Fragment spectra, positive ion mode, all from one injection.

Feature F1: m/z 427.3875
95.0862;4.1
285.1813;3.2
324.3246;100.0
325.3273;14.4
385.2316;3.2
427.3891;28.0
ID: Tentatively carboxymethyl-dimethyl-[3-(octadecanoylamino)propyl]azanium, CCCCCCCCCCCCCCCCCC(=O)NCCC[N+](C)(C)CC(=O)[O-] or a related isomer (C25H50N2O3, [M+H]+). A better scan would help confirm this. Estimated probability 0.55. Retention 384 s.
Structure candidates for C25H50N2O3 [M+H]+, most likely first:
- carboxymethyl-dimethyl-[3-(octadecanoylamino)propyl]azanium, CCCCCCCCCCCCCCCCCC(=O)NCCC[N+](C)(C)CC(=O)[O-] (0.55)
- CC(C)CCCCCCCCCCCCCCC(=O)NCCC[N+](C)(C)CC(=O)[O-] (0.04)
- none of these (0.41)
Peaks:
- 95.0862 C7H11+
- 324.3246 C21H42NO+
- 427.3891 C25H51N2O3+ (precursor)

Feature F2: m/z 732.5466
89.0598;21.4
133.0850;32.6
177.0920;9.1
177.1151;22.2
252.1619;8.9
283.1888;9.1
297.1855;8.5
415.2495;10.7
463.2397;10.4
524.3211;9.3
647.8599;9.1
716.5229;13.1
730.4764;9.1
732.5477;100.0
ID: Best ion formula, uncertain: C36H78NO13+. Estimated probability 0.75. Retention 392 s.
Peaks:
- 89.0598 C4H9O2+
- 133.0850 C6H13O3+
- 177.0920 C11H13O2+
- 177.1151 C11H15NO+•
- 283.1888 C16H27O4+
- 297.1855 C20H25O2+
- 463.2397 C18H39O13+
- 732.5477 C36H78NO13+ (precursor)

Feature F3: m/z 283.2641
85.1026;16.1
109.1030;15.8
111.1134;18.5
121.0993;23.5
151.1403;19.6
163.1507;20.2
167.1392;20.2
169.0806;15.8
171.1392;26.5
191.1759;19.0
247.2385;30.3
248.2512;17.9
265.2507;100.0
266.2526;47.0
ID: C18H35O2+; most likely C18H34O2 as [M+H]+. No structure assigned. Much of the strong signal is not assigned to this ion. Retention 383 s.

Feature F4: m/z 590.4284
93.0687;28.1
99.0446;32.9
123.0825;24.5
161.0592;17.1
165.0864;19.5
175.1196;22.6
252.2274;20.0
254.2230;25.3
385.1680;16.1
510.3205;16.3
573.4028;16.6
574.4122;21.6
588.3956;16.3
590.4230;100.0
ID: The ion is C31H60NO9+. A better scan would help confirm this. Retention 384 s.

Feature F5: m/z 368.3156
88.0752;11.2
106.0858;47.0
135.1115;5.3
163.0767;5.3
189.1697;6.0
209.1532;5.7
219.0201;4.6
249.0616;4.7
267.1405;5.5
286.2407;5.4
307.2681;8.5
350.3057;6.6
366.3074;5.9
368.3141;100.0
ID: Likely the lipid FA 18:2 amide of diethanolamine (C22H41NO3, [M+H]+). Estimated probability 0.75. Retention 382 s.
Peaks:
- 88.0752 C4H10NO+
- 106.0858 C4H12NO2+
- 209.1532 C13H21O2+
- 350.3057 C22H40NO2+
- 368.3141 C22H42NO3+ (precursor)

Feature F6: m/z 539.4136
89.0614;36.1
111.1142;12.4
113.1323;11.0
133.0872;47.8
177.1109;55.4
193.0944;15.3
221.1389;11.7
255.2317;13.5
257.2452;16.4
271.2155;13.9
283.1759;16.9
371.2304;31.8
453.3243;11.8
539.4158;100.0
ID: Best ion formula, uncertain: C28H59O9+. A better scan would help confirm this. Retention 395 s.

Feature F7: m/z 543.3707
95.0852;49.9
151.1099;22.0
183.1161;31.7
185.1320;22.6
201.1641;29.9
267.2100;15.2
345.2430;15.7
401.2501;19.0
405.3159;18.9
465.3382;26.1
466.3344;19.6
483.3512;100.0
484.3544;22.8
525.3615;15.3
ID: Best ion formula, uncertain: C33H51O6+. A better scan would help confirm this. Retention 390 s.

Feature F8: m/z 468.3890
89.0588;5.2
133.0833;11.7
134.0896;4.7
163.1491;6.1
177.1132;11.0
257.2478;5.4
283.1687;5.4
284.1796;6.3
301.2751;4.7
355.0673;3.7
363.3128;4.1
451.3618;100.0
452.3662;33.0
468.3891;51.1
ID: C24H54NO7+; most likely C24H50O7 as [M+NH4]+. No structure assigned. A better scan would help confirm this. Estimated probability 0.70. Retention 397 s.
Structure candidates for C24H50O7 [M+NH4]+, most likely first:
- Hexaethylene glycol monododecyl ether, CCCCCCCCCCCCOCCOCCOCCOCCOCCOCCO (0.24)
- none of these (0.76)
Peaks:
- 163.1491 C12H19+
- 257.2478 C16H33O2+
- 451.3618 C24H51O7+
- 468.3891 C24H54NO7+ (precursor)

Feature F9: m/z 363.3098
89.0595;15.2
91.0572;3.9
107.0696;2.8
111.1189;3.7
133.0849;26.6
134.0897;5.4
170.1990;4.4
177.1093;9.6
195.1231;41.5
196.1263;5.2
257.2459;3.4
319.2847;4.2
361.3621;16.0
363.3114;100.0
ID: Tentatively 3,6,9,12-Tetraoxatetracosan-1-ol, CCCCCCCCCCCCOCCOCCOCCOCCO or a related isomer (C20H42O5, [M+H]+). Likely class: Organooxygen compounds. Estimated probability 0.58. Retention 397 s.
Structure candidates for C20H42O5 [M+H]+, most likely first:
- 3,6,9,12-Tetraoxatetracosan-1-ol, CCCCCCCCCCCCOCCOCCOCCOCCO (0.23)
- 2-[2-[2-[2-(3-methylundecoxy)ethoxy]ethoxy]ethoxy]ethanol, CCCCCCCCC(C)CCOCCOCCOCCOCCO (0.04)
- none of these (0.73)
Peaks:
- 107.0696 C4H11O3+
- 195.1231 C8H19O5+
- 257.2459 C16H33O2+
- 319.2847 C18H39O4+
- 363.3114 C20H43O5+ (precursor)

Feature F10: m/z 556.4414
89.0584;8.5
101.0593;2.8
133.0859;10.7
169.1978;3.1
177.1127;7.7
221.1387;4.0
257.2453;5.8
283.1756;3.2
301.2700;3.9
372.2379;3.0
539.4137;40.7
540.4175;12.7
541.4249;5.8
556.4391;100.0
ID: Tentatively Octaethylene glycol monododecyl ether, CCCCCCCCCCCCOCCOCCOCCOCCOCCOCCOCCOCCO or a related isomer (C28H58O9, [M+NH4]+). Estimated probability 0.60. Retention 394 s.
Structure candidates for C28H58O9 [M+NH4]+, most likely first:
- Octaethylene glycol monododecyl ether, CCCCCCCCCCCCOCCOCCOCCOCCOCCOCCOCCOCCO (0.60)
- none of these (0.40)
Peaks:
- 89.0584 C4H9O2+
- 101.0593 C5H9O2+
- 133.0859 C6H13O3+
- 177.1127 C8H17O4+
- 221.1387 C10H21O5+
- 257.2453 C16H33O2+
- 283.1756 C12H27O7+
- 539.4137 C28H59O9+
- 556.4391 C28H62NO9+ (precursor)

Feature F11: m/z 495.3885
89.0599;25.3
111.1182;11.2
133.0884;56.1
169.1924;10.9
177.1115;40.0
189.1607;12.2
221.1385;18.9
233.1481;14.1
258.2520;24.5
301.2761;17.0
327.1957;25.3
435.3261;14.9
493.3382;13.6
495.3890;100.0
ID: C26H55O8+; most likely C26H54O8 as [M+H]+. No structure assigned. Retention 395 s.

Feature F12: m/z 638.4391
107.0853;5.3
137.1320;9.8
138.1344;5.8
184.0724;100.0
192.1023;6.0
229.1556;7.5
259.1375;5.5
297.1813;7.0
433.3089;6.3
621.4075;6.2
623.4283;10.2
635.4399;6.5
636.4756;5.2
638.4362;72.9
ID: A weak lead: PS O-26:0, C32H64NO9P, [M+H]+. Estimated probability 0.65. Retention 386 s.
Peaks:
- 107.0853 C8H11+
- 137.1320 C10H17+
- 184.0724 C5H15NO4P+
- 192.1023 C11H14NO2+
- 297.1813 C13H30O5P+
- 433.3089 C23H46O5P+
- 621.4075 C32H62O9P+
- 638.4362 C32H65NO9P+ (precursor)

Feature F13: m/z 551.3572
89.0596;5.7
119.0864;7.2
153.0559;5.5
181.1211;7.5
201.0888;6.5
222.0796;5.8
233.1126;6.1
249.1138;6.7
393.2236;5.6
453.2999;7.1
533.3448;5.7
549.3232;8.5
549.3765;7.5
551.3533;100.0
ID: Best ion formula, uncertain: C29H52NaO8+. A better scan would help confirm this. Retention 385 s.

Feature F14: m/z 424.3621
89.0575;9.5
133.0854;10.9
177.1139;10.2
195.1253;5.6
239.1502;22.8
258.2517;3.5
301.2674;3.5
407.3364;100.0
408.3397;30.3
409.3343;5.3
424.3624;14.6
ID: [M+NH4]+ of C22H46O6; probably Laureth-5, CCCCCCCCCCCCOCCOCCOCCOCCOCCO or a near isomer. Likely class: Organooxygen compounds. Estimated probability 0.79. Retention 397 s.
Structure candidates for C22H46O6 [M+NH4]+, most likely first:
- Laureth-5, CCCCCCCCCCCCOCCOCCOCCOCCOCCO (0.79)
- CCCCCCCCC(C)CCOCCOCCOCCOCCOCCO (0.03)
- none of these (0.18)
Peaks:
- 239.1502 C10H23O6+
- 407.3364 C22H47O6+
- 424.3624 C22H50NO6+ (precursor)

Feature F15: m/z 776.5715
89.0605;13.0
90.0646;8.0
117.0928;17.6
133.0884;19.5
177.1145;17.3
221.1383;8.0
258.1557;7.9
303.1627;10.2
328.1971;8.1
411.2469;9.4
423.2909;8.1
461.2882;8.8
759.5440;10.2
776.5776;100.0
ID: Best ion formula, uncertain: C38H82NO14+. This spectrum alone may not be enough to confirm it. Retention 390 s.

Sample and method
Species: Homo sapiens
Acquired on: maXis
Preparation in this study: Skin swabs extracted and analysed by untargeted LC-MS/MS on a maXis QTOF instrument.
Clinical group: healthy
Material: skin swab
Data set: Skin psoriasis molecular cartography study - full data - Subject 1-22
